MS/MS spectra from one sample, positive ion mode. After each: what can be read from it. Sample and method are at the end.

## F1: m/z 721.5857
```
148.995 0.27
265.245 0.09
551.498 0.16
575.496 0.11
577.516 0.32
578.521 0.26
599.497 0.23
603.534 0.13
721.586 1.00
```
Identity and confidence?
Ion C39H82N2O7P+, likely [M+H]+ of C39H81N2O7P; structure open. This scan alone may not settle the call. Estimated probability 0.77. Observed at 582 s.

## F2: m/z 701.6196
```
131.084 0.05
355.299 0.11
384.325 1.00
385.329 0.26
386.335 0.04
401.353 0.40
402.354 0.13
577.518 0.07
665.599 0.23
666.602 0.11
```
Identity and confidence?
Mass differences fit 2 H2O to 665.599. Tentative composition C44H81N2O4+. Likely class: Fatty Acyls. Estimated probability 0.67. Observed at 576 s.
Possible structures for C44H80N2O4 [M+H]+ (probability): CCCCCCC(O)CCCCCCCCCCC(=O)NCc1cccc(CNC(=O)CCCCCCCCCCC(O)CCCCCC)c1 0.28; CCCCCCC(O)CCCCCCCCCCC(=O)NCc1ccc(CNC(=O)CCCCCCCCCCC(O)CCCCCC)cc1 0.17; CCCCCCCC(O)CCCCCCCCCC(=O)NCc1cccc(CNC(=O)CCCCCCCCCC(O)CCCCCCC)c1 0.03; something else 0.52

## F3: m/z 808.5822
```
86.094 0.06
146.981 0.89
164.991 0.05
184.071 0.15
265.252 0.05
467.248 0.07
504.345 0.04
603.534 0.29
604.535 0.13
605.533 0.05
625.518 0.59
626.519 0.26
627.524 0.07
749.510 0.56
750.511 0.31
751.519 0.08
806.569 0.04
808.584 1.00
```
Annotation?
Mass differences fit C3H9N to 749.510. Ion C44H84NNaO8P+, likely [M+Na]+ of C44H84NO8P; structure open. Likely class: Glycerophospholipids. Estimated probability 0.71. Observed at 558 s.

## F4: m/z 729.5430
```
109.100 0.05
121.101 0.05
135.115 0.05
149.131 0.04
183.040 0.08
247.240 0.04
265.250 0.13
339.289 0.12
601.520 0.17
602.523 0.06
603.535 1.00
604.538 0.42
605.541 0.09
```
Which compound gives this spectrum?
[M+H]+ of C41H77O8P; a weak lead is CCCCCC=CCC=CCCCCCCCC(=O)OC(COC(=O)CCCCCCCCCCCCCCCCC)COP(=O)(O)OCC or something close to it. Estimated probability 0.62. Observed at 588 s.
Possible structures for C41H77O8P [M+H]+ (probability): CCCCCC=CCC=CCCCCCCCC(=O)OC(COC(=O)CCCCCCCCCCCCCCCCC)COP(=O)(O)OCC 0.62; something else 0.38

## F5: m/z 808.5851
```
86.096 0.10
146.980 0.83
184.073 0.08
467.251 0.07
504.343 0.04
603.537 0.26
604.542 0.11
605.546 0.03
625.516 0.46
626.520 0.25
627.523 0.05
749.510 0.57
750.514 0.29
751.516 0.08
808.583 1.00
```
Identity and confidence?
Mass differences fit C3H9N to 749.510. Ion C44H84NNaO8P+, likely [M+Na]+ of C44H84NO8P; structure open. Estimated probability 0.71. Observed at 590 s.

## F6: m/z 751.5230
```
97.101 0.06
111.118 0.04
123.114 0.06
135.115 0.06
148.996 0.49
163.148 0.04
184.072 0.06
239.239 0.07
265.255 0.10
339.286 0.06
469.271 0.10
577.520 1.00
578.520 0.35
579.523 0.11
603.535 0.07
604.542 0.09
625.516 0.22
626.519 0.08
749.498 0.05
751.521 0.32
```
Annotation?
[M+Na]+ of C41H77O8P; a weak lead is CCCCCCCCC=CCCCCCCCC(=O)OCC(COP(=O)(O)OCC)OC(=O)CCCCCCCC=CCCCCCCCC or something close to it. Estimated probability 0.61. Observed at 540 s.
Possible structures for C41H77O8P [M+Na]+ (probability): CCCCCCCCC=CCCCCCCCC(=O)OCC(COP(=O)(O)OCC)OC(=O)CCCCCCCC=CCCCCCCCC 0.61; something else 0.39

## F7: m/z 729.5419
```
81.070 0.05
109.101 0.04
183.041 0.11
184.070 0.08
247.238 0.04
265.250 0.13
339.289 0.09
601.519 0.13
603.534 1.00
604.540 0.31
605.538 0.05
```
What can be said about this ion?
Ion C41H78O8P+, likely [M+H]+ of C41H77O8P; structure open. Likely class: Glycerophospholipids. Estimated probability 0.92. Observed at 521 s.
Possible structures for C41H77O8P [M+H]+ (probability): CCCCCCCCC=CCCCCCCCC(=O)OCC(COP(=O)(O)OCC)OC(=O)CCCCCCCC=CCCCCCCCC 0.30; CCCCCCCCC=CCCCCCCCC(=O)OCC(COP(=O)(OC)OC)OC(=O)CCCCCCCC=CCCCCCCCC 0.07; CCCCCCCC=CCCCCCCCC(=O)OCC(COP(=O)(O)OCC)OC(=O)CCCCCCCC=CCCCCCCCCC 0.05; something else 0.58

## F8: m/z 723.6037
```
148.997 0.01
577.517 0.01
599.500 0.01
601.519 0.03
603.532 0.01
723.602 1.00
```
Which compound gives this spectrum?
Tentative composition C44H80N2NaO4+. This ion alone may not settle the call. Estimated probability 0.72. Observed at 574 s.

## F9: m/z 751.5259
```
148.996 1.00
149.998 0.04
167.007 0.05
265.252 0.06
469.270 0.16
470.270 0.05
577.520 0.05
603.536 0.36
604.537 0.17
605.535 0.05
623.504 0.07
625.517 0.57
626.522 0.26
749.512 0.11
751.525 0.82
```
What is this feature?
Ion C41H77NaO8P+, likely [M+Na]+ of C41H77O8P; structure open. Estimated probability 0.98. Observed at 620 s.
Possible structures for C41H77O8P [M+Na]+ (probability): CCCCCCCCC=CCCCCCCCC(=O)OCC(COP(=O)(O)OCC)OC(=O)CCCCCCCC=CCCCCCCCC 0.30; CCCCCCCCC=CCCCCCCCC(=O)OCC(COP(=O)(OC)OC)OC(=O)CCCCCCCC=CCCCCCCCC 0.07; something else 0.63

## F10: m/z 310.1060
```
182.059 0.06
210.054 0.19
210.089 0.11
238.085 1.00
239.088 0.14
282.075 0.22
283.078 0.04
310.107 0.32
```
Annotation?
Mass differences fit C2H4 to 282.075. Tentative composition C18H16NO4+. Estimated probability 0.58. Observed at 194 s.

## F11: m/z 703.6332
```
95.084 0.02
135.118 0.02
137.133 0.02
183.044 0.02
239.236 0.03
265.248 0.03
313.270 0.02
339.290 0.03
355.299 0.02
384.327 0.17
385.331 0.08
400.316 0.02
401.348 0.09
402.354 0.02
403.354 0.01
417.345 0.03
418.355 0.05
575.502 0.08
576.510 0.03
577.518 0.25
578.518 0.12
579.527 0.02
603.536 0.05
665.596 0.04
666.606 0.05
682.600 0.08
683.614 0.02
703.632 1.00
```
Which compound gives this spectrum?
[M+H]+ of C44H82N2O4; a weak lead is CCCCCCCCC=CCCCCCCCC(=O)OCC(CN1CCN(C)CC1)OC(=O)CCCCCCCC=CCCCCCCCC or something close to it. This scan alone may not settle the call. Estimated probability 0.64. Observed at 580 s.
Possible structures for C44H82N2O4 [M+H]+ (probability): CCCCCCCCC=CCCCCCCCC(=O)OCC(CN1CCN(C)CC1)OC(=O)CCCCCCCC=CCCCCCCCC 0.64; something else 0.36

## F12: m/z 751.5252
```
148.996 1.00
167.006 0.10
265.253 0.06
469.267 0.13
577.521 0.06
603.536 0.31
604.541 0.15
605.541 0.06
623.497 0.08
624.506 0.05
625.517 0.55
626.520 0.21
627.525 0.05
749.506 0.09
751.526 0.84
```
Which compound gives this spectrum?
Ion C41H77NaO8P+, likely [M+Na]+ of C41H77O8P; structure open. Likely class: Glycerophospholipids. Estimated probability 0.98. Observed at 590 s.
Possible structures for C41H77O8P [M+Na]+ (probability): CCCCCCCCC=CCCCCCCCC(=O)OCC(COP(=O)(O)OCC)OC(=O)CCCCCCCC=CCCCCCCCC 0.30; CCCCCCCCC=CCCCCCCCC(=O)OCC(COP(=O)(OC)OC)OC(=O)CCCCCCCC=CCCCCCCCC 0.07; something else 0.63

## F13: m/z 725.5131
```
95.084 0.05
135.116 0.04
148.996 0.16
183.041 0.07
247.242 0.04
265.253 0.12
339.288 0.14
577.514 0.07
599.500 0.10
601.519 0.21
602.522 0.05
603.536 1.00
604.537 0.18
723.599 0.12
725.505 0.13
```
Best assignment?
Ion C41H74O8P+, likely [M+H]+ of C41H73O8P; structure open. This scan alone may not settle the call. Estimated probability 0.88. Observed at 588 s.
Possible structures for C41H73O8P [M+H]+ (probability): CCCCCC=CCC=CCCCCCCCC(=O)OCC(COP(=O)(O)OCC)OC(=O)CCCCCCCC=CCC=CCCCCC 0.30; CCC=CCC=CCC=CCCCCCCCCCC(=O)OC(COC(=O)CCCCCCCC=CCCCCCC)COP(=O)(O)OCC 0.07; something else 0.63

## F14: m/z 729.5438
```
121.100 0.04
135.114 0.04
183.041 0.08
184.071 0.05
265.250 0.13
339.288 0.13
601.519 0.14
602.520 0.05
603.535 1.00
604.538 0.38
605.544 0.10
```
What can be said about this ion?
Ion C41H78O8P+, likely [M+H]+ of C41H77O8P; structure open. Likely class: Glycerophospholipids. Estimated probability 0.93. Observed at 551 s.
Possible structures for C41H77O8P [M+H]+ (probability): CCCCCCCCC=CCCCCCCCC(=O)OCC(COP(=O)(O)OCC)OC(=O)CCCCCCCC=CCCCCCCCC 0.30; CCCCCCCCC=CCCCCCCCC(=O)OCC(COP(=O)(OC)OC)OC(=O)CCCCCCCC=CCCCCCCCC 0.07; CCCCCCCC=CCCCCCCCC(=O)OCC(COP(=O)(O)OCC)OC(=O)CCCCCCCC=CCCCCCCCCC 0.05; something else 0.58

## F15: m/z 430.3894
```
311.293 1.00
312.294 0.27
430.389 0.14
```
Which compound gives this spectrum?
[M]+ of C25H52NO4; a weak lead is bis(2-hydroxyethyl)-methyl-(2-octadecanoyloxyethyl)azanium, CCCCCCCCCCCCCCCCCC(=O)OCC[N+](C)(CCO)CCO or something close to it. Estimated probability 0.62. Observed at 483 s.
Possible structures (probability): bis(2-hydroxyethyl)-methyl-(2-octadecanoyloxyethyl)azanium, CCCCCCCCCCCCCCCCCC(=O)OCC[N+](C)(CCO)CCO as [M]+ 0.62; 2-(2-prop-2-enoxyethoxy)ethyl octadecanoate, C=CCOCCOCCOC(=O)CCCCCCCCCCCCCCCCC as [M+NH4]+ 0.04; 2-[2-[2-(methylamino)ethoxy]ethoxy]ethyl octadecanoate, CCCCCCCCCCCCCCCCCC(=O)OCCOCCOCCNC as [M+H]+ 0.03; something else 0.31

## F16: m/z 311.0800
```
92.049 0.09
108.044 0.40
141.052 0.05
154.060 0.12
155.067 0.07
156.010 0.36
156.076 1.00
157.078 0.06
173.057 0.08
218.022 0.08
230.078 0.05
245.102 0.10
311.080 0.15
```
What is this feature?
[M+H]+ of C12H14N4O4S, probably Sulfadimethoxine, COc1cc(NS(=O)(=O)c2ccc(N)cc2)nc(OC)n1. Likely class: Benzene and substituted derivatives. Estimated probability 0.79. Observed at 261 s.
Possible structures for C12H14N4O4S [M+H]+ (probability): Sulfadimethoxine, COc1cc(NS(=O)(=O)c2ccc(N)cc2)nc(OC)n1 0.79; sulphamoprine, COc1cc(OC)nc(NS(=O)(=O)c2ccc(N)cc2)n1 0.09; Sulfadoxine, COc1ncnc(NS(=O)(=O)c2ccc(N)cc2)c1OC 0.05; something else 0.07

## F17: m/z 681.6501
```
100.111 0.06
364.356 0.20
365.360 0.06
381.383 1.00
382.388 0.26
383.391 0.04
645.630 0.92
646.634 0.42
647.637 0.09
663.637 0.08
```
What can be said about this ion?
Mass differences fit 2 H2O to 645.630. [M+H]+ of C42H84N2O4; a weak lead is CCCCCCC(O)CCCCCCCCCCC(=O)NCCCCCCNC(=O)CCCCCCCCCCC(O)CCCCCC or something close to it. Likely class: Fatty Acyls. Estimated probability 0.51. Observed at 578 s.
Possible structures for C42H84N2O4 [M+H]+ (probability): CCCCCCC(O)CCCCCCCCCCC(=O)NCCCCCCNC(=O)CCCCCCCCCCC(O)CCCCCC 0.51; CCCCCCCCC(O)CCCCCCCCC(=O)NCCCCCCNC(=O)CCCCCCCCC(O)CCCCCCCC 0.04; something else 0.45

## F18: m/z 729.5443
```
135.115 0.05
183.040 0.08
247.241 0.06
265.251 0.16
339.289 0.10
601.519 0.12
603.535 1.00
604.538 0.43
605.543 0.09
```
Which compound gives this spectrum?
[M+H]+ of C41H77O8P; a weak lead is CCCCCC=CCC=CCCCCCCCC(=O)OC(COC(=O)CCCCCCCCCCCCCCCCC)COP(=O)(O)OCC or something close to it. Estimated probability 0.62. Observed at 619 s.
Possible structures for C41H77O8P [M+H]+ (probability): CCCCCC=CCC=CCCCCCCCC(=O)OC(COC(=O)CCCCCCCCCCCCCCCCC)COP(=O)(O)OCC 0.62; something else 0.38

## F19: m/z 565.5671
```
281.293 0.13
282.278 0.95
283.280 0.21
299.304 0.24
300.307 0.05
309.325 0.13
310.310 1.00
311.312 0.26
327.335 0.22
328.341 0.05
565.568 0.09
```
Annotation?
[M+H]+ of C36H72N2O2; a weak lead is N-[2-(hexadecanoylamino)ethyl]octadecanamide, CCCCCCCCCCCCCCCCCC(=O)NCCNC(=O)CCCCCCCCCCCCCCC or something close to it. Likely class: Fatty Acyls. Estimated probability 0.52. Observed at 609 s.
Possible structures for C36H72N2O2 [M+H]+ (probability): N-[2-(hexadecanoylamino)ethyl]octadecanamide, CCCCCCCCCCCCCCCCCC(=O)NCCNC(=O)CCCCCCCCCCCCCCC 0.43; something else 0.57

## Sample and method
Instrument: maXis
Preparation in this study: Standard ethanol extraction of food; C18 reversed-phase UHPLC, Bruker maXis Impact QTOF, positive polarity LC-MS/MS.
Sample: method: C18 UHPLC, positive mode, maXis Impact; material: standard mix; run type: standard
Project: GFOP - Food - plate26 fruit/veg mixed
Tags: GFOP, food, fruit, mixed foods
